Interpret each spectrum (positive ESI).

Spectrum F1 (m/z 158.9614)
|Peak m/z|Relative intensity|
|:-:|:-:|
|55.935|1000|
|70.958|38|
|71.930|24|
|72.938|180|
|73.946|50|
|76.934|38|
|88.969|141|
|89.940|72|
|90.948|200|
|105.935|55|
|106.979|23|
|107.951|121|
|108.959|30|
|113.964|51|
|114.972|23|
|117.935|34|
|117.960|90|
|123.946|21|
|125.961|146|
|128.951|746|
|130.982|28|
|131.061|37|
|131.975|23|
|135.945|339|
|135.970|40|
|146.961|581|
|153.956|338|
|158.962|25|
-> Likely inorganic or metal-containing ion. Retention 320 s.

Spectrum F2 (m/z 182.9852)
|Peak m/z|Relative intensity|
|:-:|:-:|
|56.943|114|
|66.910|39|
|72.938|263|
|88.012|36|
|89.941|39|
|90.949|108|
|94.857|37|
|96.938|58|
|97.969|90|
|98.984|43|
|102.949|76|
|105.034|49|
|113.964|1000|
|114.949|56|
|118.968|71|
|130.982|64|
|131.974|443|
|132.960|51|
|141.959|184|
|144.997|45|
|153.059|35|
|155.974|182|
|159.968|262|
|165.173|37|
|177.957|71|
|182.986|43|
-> Likely inorganic or metal-containing ion. Retention 309 s.

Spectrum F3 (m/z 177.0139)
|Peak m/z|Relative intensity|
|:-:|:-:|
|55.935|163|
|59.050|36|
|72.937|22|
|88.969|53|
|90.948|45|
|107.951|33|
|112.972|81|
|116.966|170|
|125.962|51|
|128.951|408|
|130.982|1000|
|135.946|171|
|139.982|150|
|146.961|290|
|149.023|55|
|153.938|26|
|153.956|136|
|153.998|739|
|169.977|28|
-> Likely inorganic or metal-containing ion. Retention 300 s.

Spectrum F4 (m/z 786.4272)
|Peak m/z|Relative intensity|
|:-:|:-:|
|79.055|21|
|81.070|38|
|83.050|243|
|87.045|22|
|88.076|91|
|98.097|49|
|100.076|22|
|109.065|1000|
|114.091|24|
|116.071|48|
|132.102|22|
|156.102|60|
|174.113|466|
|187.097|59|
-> Peaks explained: 174.113 C8H16NO3+, 109.065 C7H9O+, 83.050 C5H7O+. Likely formula C39H63NO15 ([M+H]+, ion C39H64NO15+). Likely class: Carboxylic acids and derivatives. Retention 322 s.
Candidates for C39H63NO15 [M+H]+, with the chance of each: 30% Leucomycin A8, COC1C(OC(C)=O)CC(=O)OC(C)CC=CC=CC(O)C(C)CC(CC=O)C1OC1OC(C)C(OC2CC(C)(O)C(OC(C)=O)C(C)O2)C(N(C)C)C1O; 6% COC1C(O)CC(=O)OC(C)CC=CC=CC(OC(C)=O)C(C)CC(CC=O)C1OC1OC(C)C(OC2CC(C)(O)C(OC(C)=O)C(C)O2)C(N(C)C)C1O; 64% something else

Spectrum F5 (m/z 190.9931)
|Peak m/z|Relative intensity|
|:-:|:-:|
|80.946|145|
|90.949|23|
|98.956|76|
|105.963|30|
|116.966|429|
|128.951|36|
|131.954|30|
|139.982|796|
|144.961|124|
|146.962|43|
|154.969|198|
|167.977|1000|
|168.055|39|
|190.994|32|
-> Likely inorganic or metal-containing ion. Retention 320 s.

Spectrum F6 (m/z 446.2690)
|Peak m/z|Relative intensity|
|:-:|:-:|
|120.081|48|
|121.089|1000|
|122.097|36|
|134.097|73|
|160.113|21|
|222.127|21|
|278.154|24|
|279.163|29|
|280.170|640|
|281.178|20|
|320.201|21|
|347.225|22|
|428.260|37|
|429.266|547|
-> Peaks explained: 280.170 C19H22NO+, 134.097 C9H12N+. [M+H]+ of C29H35NO3; a weak lead is CN(C)c1ccc(C2CC3(C)C(CCC3(O)C#CCO)C3CCC4=CC(=O)CCC4=C23)cc1 or something close to it. Retention 318 s.
Candidates for C29H35NO3 [M+H]+, with the chance of each: 16% CN(C)c1ccc(C2CC3(C)C(CCC3(O)C#CCO)C3CCC4=CC(=O)CCC4=C23)cc1; 13% CC#CC1(O)CCC2C3CCC4=CC(=O)CCC4=C3C(c3ccc([N+](C)(C)[O-])cc3)CC21C; 5% CC#CC1(O)CCC2C3CCC4=CC(=O)CCC4=C3C(c3ccc(N(C)C)cc3)OCC21C; 3% CC#CC1(O)OCCC2C3CCC4=CC(=O)CCC4=C3C(c3ccc(N(C)C)cc3)CC21C; 3% CN(C)c1ccc(C2CC3(C)C(CCC34CCC(=O)O4)C3CCC4=CC(=O)CCC4=C23)cc1; 60% something else

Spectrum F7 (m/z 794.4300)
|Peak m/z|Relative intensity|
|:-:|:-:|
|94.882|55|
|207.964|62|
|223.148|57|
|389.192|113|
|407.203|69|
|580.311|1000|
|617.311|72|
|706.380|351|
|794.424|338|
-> [M+Na]+ of C39H65NO14; a weak lead is Leucomycin A5, CCCC(=O)OC1C(C)OC(OC2C(C)OC(OC3C(CC=O)CC(C)C(O)C=CC=CCC(C)OC(=O)CC(O)C3OC)C(O)C2N(C)C)CC1(C)O or something close to it. Likely class: Organooxygen compounds. Retention 322 s.
Candidates for C39H65NO14 [M+Na]+, with the chance of each: 8% CCCC(=O)OC1(C)CC(OC2C(C)OC(OC3C(CC=O)CC(C)C(O)C=CC=CCC(C)OC(=O)CC(O)C3OC)C(O)C2N(C)C)OC(C)C1O; 7% Leucomycin A5, CCCC(=O)OC1C(C)OC(OC2C(C)OC(OC3C(CC=O)CC(C)C(O)C=CC=CCC(C)OC(=O)CC(O)C3OC)C(O)C2N(C)C)CC1(C)O; 85% something else

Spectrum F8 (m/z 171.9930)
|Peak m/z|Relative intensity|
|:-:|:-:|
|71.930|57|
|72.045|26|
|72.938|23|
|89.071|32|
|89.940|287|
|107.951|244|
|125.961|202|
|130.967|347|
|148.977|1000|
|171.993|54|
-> Likely inorganic or metal-containing ion. Retention 309 s.

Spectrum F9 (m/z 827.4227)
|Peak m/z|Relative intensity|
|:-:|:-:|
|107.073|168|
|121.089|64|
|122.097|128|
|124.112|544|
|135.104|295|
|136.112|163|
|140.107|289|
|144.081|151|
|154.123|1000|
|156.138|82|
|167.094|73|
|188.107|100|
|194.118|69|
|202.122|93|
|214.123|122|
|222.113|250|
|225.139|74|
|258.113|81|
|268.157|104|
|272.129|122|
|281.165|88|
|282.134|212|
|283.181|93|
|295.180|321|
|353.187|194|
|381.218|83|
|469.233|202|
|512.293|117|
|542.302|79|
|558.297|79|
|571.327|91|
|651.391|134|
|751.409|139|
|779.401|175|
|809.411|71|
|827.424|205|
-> Likely formula C46H58N4O10 ([M+H]+, ion C46H59N4O10+). Retention 310 s.
Candidates for C46H58N4O10 [M+H]+, with the chance of each: 10% CCC1(O)CC2CN(CCc3c([nH]c4ccccc34)C(C(=O)OC)(c3cc4c(cc3OC)N(C)C3C(O)(C(=O)OC)C(OC(C)=O)C5(CC)C=CC[N+]6([O-])CCC43C56)C2)C1; 7% CCC1(O)CC2CC(C(=O)OC)(c3cc4c(cc3OC)N(C)C3C(O)(C(=O)OC)C(OC(C)=O)C5(CC)C=CCN6CCC43C65)c3[nH]c4ccccc4c3CC[N+]([O-])(C2)C1; 7% CCC1(O)CC2CN(CCc3c([nH]c4ccccc34)C(C(=O)OC)(c3cc4c(cc3OC)N(C)C3C(O)(C(=O)OC)C(OC(=O)CO)C5(CC)C=CCN6CCC43C65)C2)C1; 76% something else

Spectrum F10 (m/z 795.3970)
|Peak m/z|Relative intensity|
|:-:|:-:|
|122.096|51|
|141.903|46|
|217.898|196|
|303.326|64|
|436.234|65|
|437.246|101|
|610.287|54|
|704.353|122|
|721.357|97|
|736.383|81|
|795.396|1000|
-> Tentative composition C45H55N4O9+. This scan alone may not settle the call. Retention 301 s.

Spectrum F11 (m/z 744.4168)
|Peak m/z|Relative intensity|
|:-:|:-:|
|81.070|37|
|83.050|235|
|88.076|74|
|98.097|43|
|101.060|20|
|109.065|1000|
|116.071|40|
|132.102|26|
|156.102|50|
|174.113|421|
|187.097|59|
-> Peaks explained: 174.113 C8H16NO3+, 109.065 C7H9O+, 83.050 C5H7O+. Tentatively Leucomycin A9, COC1C(O)CC(=O)OC(C)CC=CC=CC(O)C(C)CC(CC=O)C1OC1OC(C)C(OC2CC(C)(O)C(OC(C)=O)C(C)O2)C(N(C)C)C1O (C37H61NO14, [M+H]+). Likely class: Organooxygen compounds. Retention 302 s.
Candidates for C37H61NO14 [M+H]+, with the chance of each: 69% Leucomycin A9, COC1C(O)CC(=O)OC(C)CC=CC=CC(O)C(C)CC(CC=O)C1OC1OC(C)C(OC2CC(C)(O)C(OC(C)=O)C(C)O2)C(N(C)C)C1O; 4% COC1C(OC(C)=O)CC(=O)OC(C)CC=CC=CC(O)C(C)CC(CC=O)C1OC1OC(C)C(OC2CC(C)(O)C(O)C(C)O2)C(N(C)C)C1O; 27% something else

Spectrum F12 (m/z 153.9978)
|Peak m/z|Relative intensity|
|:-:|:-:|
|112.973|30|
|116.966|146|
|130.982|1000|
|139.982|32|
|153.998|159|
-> Likely inorganic or metal-containing ion. Retention 311 s.

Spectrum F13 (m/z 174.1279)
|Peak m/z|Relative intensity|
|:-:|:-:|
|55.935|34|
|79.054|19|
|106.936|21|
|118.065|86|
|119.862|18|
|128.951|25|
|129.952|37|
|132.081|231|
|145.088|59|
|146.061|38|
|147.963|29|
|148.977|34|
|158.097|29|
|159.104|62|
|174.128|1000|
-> Main product ions: 158.097 C11H12N+, 132.081 C9H10N+, 118.065 C8H8N+, 79.054 C6H7+. Likely 2,2,4-Trimethyl-1,2-dihydroquinoline, CC1=CC(C)(C)Nc2ccccc21 (C12H15N, [M+H]+). Likely class: Quinolines and derivatives. Retention 297 s.
Candidates for C12H15N [M+H]+, with the chance of each: 87% 2,2,4-Trimethyl-1,2-dihydroquinoline, CC1=CC(C)(C)Nc2ccccc21; 13% something else

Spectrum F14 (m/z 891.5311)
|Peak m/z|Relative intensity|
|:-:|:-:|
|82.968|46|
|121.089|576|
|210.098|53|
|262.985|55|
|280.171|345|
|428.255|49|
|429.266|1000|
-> Tentative composition C58H71N2O6+. Another ion of the same compound would help confirm this. Retention 319 s.

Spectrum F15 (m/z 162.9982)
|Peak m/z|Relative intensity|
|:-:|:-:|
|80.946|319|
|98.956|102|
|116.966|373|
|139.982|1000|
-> Likely inorganic or metal-containing ion. Retention 310 s.

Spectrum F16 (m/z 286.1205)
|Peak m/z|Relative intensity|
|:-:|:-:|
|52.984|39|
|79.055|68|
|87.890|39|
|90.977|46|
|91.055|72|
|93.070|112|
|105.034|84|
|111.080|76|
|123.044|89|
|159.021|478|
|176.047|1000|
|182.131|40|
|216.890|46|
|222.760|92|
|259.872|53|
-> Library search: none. Ranked ion formulas (unconfirmed): C13H21NO4P+, score 0.57; C14H21ClNO3+, score 0.11. Under C13H21NO4P+: fragment formulas: 176.047 C6H11NO3P+, 159.021 C6H8O3P+, 93.070 C7H9+. Retention 320 s.

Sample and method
MS platform: Q Exactive HF
Preparation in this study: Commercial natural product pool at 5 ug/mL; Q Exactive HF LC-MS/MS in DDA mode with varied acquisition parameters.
Sample: material: commercial natural products pool; method: DDA, isolation window setting 1; dose: 5 ug/mL
Project: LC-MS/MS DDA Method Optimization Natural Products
Keywords: Natural compounds, Parameters, DDA
